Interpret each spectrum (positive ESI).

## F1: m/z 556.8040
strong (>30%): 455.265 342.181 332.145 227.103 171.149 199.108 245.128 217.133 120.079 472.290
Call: Fragments with one fitting formula: 171.149 C9H19N2O+. No formula scored well. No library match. It comes off at 273 s.

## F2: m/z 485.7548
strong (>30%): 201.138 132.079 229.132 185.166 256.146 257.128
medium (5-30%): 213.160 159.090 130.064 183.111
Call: No formula scored well. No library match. It comes off at 273 s.

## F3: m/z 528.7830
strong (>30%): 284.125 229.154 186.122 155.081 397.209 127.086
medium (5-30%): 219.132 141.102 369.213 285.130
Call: No formula scored well. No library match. It comes off at 273 s.

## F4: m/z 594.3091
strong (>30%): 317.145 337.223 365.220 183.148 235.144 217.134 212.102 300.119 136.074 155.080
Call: No formula scored well. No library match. It comes off at 275 s.

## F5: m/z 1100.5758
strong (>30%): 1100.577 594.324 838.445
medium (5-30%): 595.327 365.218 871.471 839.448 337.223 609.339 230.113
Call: Composition C55H78N11O13+; not identified further. Class: Carboxylic acids and derivatives. It comes off at 279 s.

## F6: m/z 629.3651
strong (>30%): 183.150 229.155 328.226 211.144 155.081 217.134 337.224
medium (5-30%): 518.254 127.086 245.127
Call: Tentatively CCC(C)C(NC(=O)C1CCCN1C(=O)C(Cc1ccccc1)NC(=O)C1CCCN1C(=O)CN)C(=O)NC(C(=O)O)C(C)C or a related isomer (C32H48N6O7, [M+H]+). Class: Polypeptides. It comes off at 281 s.
Chance of each structure for C32H48N6O7 [M+H]+: 33% CCC(C)C(NC(=O)C1CCCN1C(=O)C(Cc1ccccc1)NC(=O)C1CCCN1C(=O)CN)C(=O)NC(C(=O)O)C(C)C | 4% CC(C)CC(NC(=O)C1CCCN1C(=O)C(Cc1ccccc1)NC(=O)C1CCCN1C(=O)CN)C(=O)NC(C(=O)O)C(C)C (in silico) | 63% something else

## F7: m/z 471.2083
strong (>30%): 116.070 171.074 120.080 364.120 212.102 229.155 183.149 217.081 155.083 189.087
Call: Fragments with one fitting formula: 116.070 C5H10NO2+. No formula scored well. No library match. It comes off at 282 s.

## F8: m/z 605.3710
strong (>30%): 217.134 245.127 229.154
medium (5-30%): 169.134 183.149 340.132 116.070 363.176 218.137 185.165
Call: Fragments with one fitting formula: 169.134 C9H17N2O+, 116.070 C5H10NO2+. No formula scored well. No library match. It comes off at 285 s.

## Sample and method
Species: Staphylococcus aureus
MS platform: impact
Run details: method: positive polarity, MS2; time: 0.75 h; medium: CA-MHB; strain: D712
Project: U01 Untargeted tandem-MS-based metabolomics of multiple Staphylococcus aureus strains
